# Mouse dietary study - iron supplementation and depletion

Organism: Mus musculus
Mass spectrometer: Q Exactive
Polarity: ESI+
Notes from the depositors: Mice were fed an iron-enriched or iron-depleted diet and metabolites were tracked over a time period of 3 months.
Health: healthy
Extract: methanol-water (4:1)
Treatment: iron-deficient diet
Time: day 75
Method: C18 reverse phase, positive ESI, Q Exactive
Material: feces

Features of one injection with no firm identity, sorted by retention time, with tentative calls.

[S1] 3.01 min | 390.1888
dominant (60-100%): 148.0605 [C5H10NO4+],215.1392 [C10H19N2O3+ (loss of C6H9NO5)]
major (25-60%): 197.1287 [C10H17N2O2+ (loss of C6H11NO6)],86.0970 [C5H12N+],102.0554 [C4H8NO2+],84.0450 [C4H6NO+],130.0502 [C5H8NO3+]
minor (5-25%): 231.0984 [C9H15N2O5+ (loss of C7H13NO3)],225.1239 [C11H17N2O3+ (loss of C5H11NO5)],243.1346 [C11H19N2O4+ (loss of C5H9NO4)]
Annotation: Tentatively Glu-Leu-Glu, CC(C)CC(NC(=O)C(N)CCC(=O)O)C(=O)NC(CCC(=O)O)C(=O)O or a related isomer (C16H27N3O8, [M+H]+).
Possible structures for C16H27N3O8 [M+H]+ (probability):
Glu-Leu-Glu, CC(C)CC(NC(=O)C(N)CCC(=O)O)C(=O)NC(CCC(=O)O)C(=O)O: 61%
Glu-Ile-Glu, CCC(C)C(NC(=O)C(N)CCC(=O)O)C(=O)NC(CCC(=O)O)C(=O)O: 4%
something else: 35%

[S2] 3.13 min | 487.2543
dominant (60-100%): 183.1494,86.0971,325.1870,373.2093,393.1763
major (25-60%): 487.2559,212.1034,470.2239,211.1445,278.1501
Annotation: Small ions: 86.0971 C5H12N+. Ranked ion formulas (unconfirmed): C25H35N4O6+, score 0.47. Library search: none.

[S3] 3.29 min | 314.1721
dominant (60-100%): 116.0710 [C5H10NO2+ (loss of C9H14N2O3)]
major (25-60%): 199.1078 [C9H15N2O3+ (loss of C5H9NO2)],171.1131 [C8H15N2O2+ (loss of C6H9NO3)]
minor (5-25%): 154.1229 [C9H16NO+ (loss of C5H8N2O4)],100.0399 [C4H6NO2+],86.0971 [C5H12N+],182.1176 [C10H16NO2+ (loss of C4H8N2O3)],133.0321,84.0817 [C5H10N+]
trace (0-5%): 154.0863 [C8H12NO2+ (loss of C6H12N2O3)]
Annotation: Ion formula probably C14H24N3O5+.
Possible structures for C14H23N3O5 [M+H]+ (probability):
Pro-Thr-Pro, CC(O)C(NC(=O)C1CCCN1)C(=O)N1CCCC1C(=O)O: 15%
something else: 85%

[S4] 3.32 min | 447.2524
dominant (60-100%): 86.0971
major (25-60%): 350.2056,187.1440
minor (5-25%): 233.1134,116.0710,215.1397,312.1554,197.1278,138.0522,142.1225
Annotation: Small ions: 116.0710 C5H10NO2+, 86.0971 C5H12N+. No formula scored well. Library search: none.

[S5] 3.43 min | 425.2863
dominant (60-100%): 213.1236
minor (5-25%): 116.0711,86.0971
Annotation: Small ions: 116.0711 C5H10NO2+, 86.0971 C5H12N+. Ranked ion formulas (unconfirmed): C19H41N2O8+, score 0.31. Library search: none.

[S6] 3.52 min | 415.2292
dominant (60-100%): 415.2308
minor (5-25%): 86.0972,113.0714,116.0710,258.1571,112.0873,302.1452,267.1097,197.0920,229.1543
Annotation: Small ions: 116.0710 C5H10NO2+, 113.0714 C5H9N2O+, 112.0873 C5H10N3+, 86.0972 C5H12N+. Ranked ion formulas (unconfirmed): C17H31N6O6+, score 0.25. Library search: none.

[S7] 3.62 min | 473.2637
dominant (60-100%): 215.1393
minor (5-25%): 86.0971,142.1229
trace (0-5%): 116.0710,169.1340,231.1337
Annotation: Small ions: 142.1229 C8H16NO+, 86.0971 C5H12N+. Ranked ion formulas (unconfirmed): C26H37N2O6+, score 0.08. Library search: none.

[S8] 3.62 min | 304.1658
dominant (60-100%): 188.0708 [C11H10NO2+ (loss of C5H12N2O)]
major (25-60%): 205.0975 [C11H13N2O2+ (loss of C5H9NO)]
minor (5-25%): 304.1653 [C16H22N3O3+ (precursor)],287.1386 [C16H19N2O3+ (loss of NH3)],146.0604 [C9H8NO+ (loss of C7H14N2O2)],100.0762 [C5H10NO+],159.0922 [C10H11N2+ (loss of C6H11NO3)],86.0971 [C5H12N+]
Annotation: Tentatively Val-trp, CC(C)C(N)C(=O)NC(Cc1c[nH]c2ccccc12)C(=O)O or a related isomer (C16H21N3O3, [M+H]+).
Possible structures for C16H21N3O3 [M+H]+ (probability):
Val-trp, CC(C)C(N)C(=O)NC(Cc1c[nH]c2ccccc12)C(=O)O: 62%
2-(2-aminopentanoylamino)-3-(1H-indol-3-yl)propanoic acid, CCCC(N)C(=O)NC(Cc1c[nH]c2ccccc12)C(=O)O: 5%
NCCCCC(=O)NC(Cc1c[nH]c2ccccc12)C(=O)O (in silico): 3%
something else: 30%

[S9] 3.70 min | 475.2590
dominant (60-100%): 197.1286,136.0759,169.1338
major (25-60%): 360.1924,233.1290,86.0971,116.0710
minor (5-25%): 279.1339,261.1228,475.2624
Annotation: Small ions: 169.1338 C9H17N2O+, 136.0759 C8H10NO+, 116.0710 C5H10NO2+, 86.0971 C5H12N+. Ranked ion formulas (unconfirmed): C29H35N2O4+, score 0.37; C21H39N4O6S+, score 0.16. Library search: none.

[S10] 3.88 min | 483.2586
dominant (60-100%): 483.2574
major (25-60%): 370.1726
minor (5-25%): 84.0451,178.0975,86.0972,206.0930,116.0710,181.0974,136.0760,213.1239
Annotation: Small ions: 136.0760 C8H10NO+, 116.0710 C5H10NO2+, 86.0972 C5H12N+, 84.0451 C4H6NO+. No formula scored well. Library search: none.

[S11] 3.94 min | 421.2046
dominant (60-100%): 421.2062 [C18H30N4NaO6+ (precursor)]
major (25-60%): 324.1534 [C13H23N3NaO5+ (loss of C5H7NO)],86.0971 [C5H12N+]
minor (5-25%): 211.0694 [C7H12N2NaO4+],278.1475 [C12H21N3NaO3+ (loss of C6H9NO3)],84.0816 [C5H10N+],116.0712 [C5H10NO2+],199.1806 [C11H23N2O+]
trace (0-5%): 129.1024 [C6H13N2O+],213.1235 [C10H17N2O3+]
Annotation: Ion C18H30N4NaO6+, likely [M+Na]+ of C18H30N4O6; structure open. Another ion of the same compound would help confirm this.

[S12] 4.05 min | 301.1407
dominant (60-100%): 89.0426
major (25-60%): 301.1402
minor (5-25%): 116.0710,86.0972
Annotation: Small ions: 116.0710 C5H10NO2+, 86.0972 C5H12N+. Ranked ion formulas (unconfirmed): C14H25N2OS2+, score 0.18. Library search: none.

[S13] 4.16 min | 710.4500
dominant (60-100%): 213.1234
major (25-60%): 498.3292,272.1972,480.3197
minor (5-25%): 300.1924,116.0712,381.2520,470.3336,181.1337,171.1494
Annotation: Small ions: 171.1494 C9H19N2O+, 116.0712 C5H10NO2+. No formula scored well. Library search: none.

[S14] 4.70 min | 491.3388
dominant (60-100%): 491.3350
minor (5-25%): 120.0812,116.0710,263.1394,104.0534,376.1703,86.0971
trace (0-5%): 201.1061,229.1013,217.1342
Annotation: Small ions: 120.0812 C8H10N+, 116.0710 C5H10NO2+, 86.0971 C5H12N+. No formula scored well. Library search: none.

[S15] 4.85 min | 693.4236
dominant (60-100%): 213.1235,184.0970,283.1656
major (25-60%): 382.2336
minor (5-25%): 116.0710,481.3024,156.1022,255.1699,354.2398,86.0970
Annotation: Small ions: 156.1022 C8H14NO2+, 116.0710 C5H10NO2+, 86.0970 C5H12N+. No formula scored well. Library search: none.

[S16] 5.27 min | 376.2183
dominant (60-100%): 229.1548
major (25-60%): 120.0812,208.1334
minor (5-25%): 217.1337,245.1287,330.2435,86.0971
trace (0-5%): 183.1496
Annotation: Small ions: 120.0812 C8H10N+, 86.0971 C5H12N+. No formula scored well. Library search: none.

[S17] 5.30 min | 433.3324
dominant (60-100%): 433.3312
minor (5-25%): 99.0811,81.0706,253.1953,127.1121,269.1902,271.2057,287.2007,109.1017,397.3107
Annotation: Precursor loses 2 H2O to 397.3107. Small ions: 127.1121 C8H15O+, 109.1017 C8H13+, 99.0811 C6H11O+, 81.0706 C6H9+. No formula scored well. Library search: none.

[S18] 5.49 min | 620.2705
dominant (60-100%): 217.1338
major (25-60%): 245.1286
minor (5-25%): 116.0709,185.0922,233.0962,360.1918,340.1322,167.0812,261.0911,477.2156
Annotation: Small ions: 116.0709 C5H10NO2+. No formula scored well. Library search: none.

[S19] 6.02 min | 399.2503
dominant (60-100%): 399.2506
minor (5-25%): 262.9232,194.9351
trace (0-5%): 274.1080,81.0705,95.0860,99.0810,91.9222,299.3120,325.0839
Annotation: The ion is C23H36NaO4+. Another ion of the same compound would help confirm this.

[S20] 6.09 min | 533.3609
dominant (60-100%): 533.3584 [C30H49N2O6+ (precursor)]
major (25-60%): 404.2796 [C24H38NO4+ (loss of C6H11NO2)]
minor (5-25%): 386.2693 [C24H36NO3+ (loss of C6H13NO3)],84.0813 [C5H10N+],488.3370 [C29H46NO5+ (loss of CH3NO)],368.2571 [C21H36O5+•],130.0866 [C6H12NO2+]
trace (0-5%): 86.0971 [C5H12N+],404.3305 [C29H42N+ (loss of CH7NO6)],492.3374
Annotation: Ion formula probably C30H49N2O6+.

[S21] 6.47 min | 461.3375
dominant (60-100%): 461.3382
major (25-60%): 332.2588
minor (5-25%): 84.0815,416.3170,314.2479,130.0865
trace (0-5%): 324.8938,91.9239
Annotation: Precursor loses CH3NO to 416.3170. Ranked ion formulas (unconfirmed): C27H45N2O4+, score 0.88. If right, neutral C27H44N2O4, [M+H]+. Under C27H45N2O4+: fragment formulas: 416.3170 C26H42NO3+, 332.2588 C21H34NO2+, 314.2479 C21H32NO+, 130.0865 C6H12NO2+, 84.0815 C5H10N+. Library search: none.

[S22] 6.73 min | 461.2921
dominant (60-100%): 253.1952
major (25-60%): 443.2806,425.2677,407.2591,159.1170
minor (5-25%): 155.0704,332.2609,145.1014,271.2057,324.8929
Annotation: Small ions: 159.1170 C12H15+, 155.0704 C8H11O3+, 145.1014 C11H13+. No formula scored well. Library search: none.

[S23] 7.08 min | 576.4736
dominant (60-100%): 576.4742 [C34H62N3O4+ (precursor)]
minor (5-25%): 414.3371 [C27H44NO2+ (loss of C7H18N2O2)],558.4628 [C34H60N3O3+ (loss of H2O)],432.3479 [C27H46NO3+ (loss of C7H16N2O)],396.3270
trace (0-5%): 112.0760 [C6H10NO+],540.4528 [C34H58N3O2+ (loss of 2 H2O)],128.1073 [C7H14NO+],321.2578,236.9237
Annotation: Ion C34H62N3O4+, likely [M+H]+ of C34H61N3O4; structure open. Class: Steroids and steroid derivatives.

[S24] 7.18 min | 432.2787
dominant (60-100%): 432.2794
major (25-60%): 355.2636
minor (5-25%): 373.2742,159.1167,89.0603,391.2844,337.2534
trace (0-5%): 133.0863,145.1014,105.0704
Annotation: Small ions: 159.1167 C12H15+, 145.1014 C11H13+, 133.0863 C6H13O3+, 105.0704 C8H9+, 89.0603 C4H9O2+. No formula scored well. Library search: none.

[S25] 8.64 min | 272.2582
dominant (60-100%): 272.2585 [C16H34NO2+ (precursor)]
major (25-60%): 242.2479 [C15H32NO+ (loss of CH2O)],254.2483 [C16H32NO+ (loss of H2O)]
minor (5-25%): 226.2534 [C15H32N+ (loss of CH2O2)],95.0860 [C7H11+ (loss of C9H23NO2)],81.0704 [C6H9+ (loss of C10H25NO2)]
trace (0-5%): 86.0608 [C4H8NO+ (loss of C12H26O)],109.1017 [C8H13+ (loss of C8H21NO2)],93.8926,242.2233
Annotation: Tentatively 3-dehydrohexadecasphinganine, CCCCCCCCCCCCCC(=O)C(N)CO or a related isomer (C16H33NO2, [M+H]+).
Possible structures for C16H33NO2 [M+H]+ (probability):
3-dehydrohexadecasphinganine, CCCCCCCCCCCCCC(=O)C(N)CO: 55%
something else: 45%

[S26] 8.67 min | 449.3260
dominant (60-100%): 406.2050
major (25-60%): 413.3047 [C27H41O3+ (loss of 2 H2O)],133.1015 [C10H13+],109.1017 [C8H13+],303.2326 [C20H31O2+ (loss of C7H14O3)],159.1172 [C12H15+],145.1013 [C11H13+],395.2953 [C27H39O2+ (loss of 3 H2O)],243.2112 [C18H27+],81.0705 [C6H9+]
Annotation: Ion formula probably C27H45O5+.
Possible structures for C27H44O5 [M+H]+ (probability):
2-Deoxyecdysone, CC(C(O)CCC(C)(C)O)C1CCC2(O)C3=CC(=O)C4CC(O)CCC4(C)C3CCC12C: 15%
something else: 85%

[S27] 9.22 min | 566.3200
dominant (60-100%): 104.1075 [C5H14NO+],507.2488 [C25H41NaO7P+ (loss of C3H9N)]
minor (5-25%): 146.9820 [C2H5NaO4P+],86.0972 [C5H12N+],566.3183 [C28H50NNaO7P+ (precursor)]
Annotation: A weak lead: LPC 20:4, C28H50NO7P, [M+Na]+.

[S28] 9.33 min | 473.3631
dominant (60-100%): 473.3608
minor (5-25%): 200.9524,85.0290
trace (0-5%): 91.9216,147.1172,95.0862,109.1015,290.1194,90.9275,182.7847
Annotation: Ion C30H49O4+, likely [M+H]+ of C30H48O4; structure open.

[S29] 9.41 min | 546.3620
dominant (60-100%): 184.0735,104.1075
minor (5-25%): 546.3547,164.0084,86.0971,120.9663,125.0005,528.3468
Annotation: Small ions: 104.1075 C5H14NO+, 86.0971 C5H12N+. Ranked ion formulas (unconfirmed): C26H53NNaO9+, score 0.32. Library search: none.

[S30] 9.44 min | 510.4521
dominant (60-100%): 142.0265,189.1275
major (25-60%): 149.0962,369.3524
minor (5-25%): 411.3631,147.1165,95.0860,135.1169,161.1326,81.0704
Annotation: Small ions: 161.1326 C12H17+, 149.0962 C10H13O+, 147.1165 C11H15+, 135.1169 C10H15+, 95.0860 C7H11+, 81.0704 C6H9+. No formula scored well. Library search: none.

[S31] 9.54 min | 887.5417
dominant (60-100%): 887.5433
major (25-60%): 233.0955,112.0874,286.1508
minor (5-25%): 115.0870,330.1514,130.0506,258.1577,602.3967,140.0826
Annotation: Small ions: 130.0506 C5H8NO3+, 115.0870 C5H11N2O+, 112.0874 C5H10N3+. No formula scored well. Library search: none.

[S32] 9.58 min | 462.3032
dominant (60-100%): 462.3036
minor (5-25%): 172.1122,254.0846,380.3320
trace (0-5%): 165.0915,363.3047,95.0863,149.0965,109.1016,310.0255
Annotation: Small ions: 172.1122 C12H14N+, 149.0965 C10H13O+, 109.1016 C8H13+, 95.0863 C7H11+. Ranked ion formulas (unconfirmed): C27H44NO3S+, score 0.49. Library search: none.

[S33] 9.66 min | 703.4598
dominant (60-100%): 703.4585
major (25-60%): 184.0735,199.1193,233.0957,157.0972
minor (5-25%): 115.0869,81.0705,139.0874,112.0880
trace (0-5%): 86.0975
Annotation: Small ions: 157.0972 C7H13N2O2+, 139.0874 C7H11N2O+, 115.0869 C5H11N2O+, 81.0705 C6H9+. No formula scored well. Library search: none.

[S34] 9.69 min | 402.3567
dominant (60-100%): 283.2632 [C18H35O2+ (loss of C5H13NO2)]
major (25-60%): 402.3549 [C23H48NO4+ (precursor)]
minor (5-25%): 85.0290 [C4H5O2+],86.0324
Annotation: Ion formula probably C23H48NO4+.
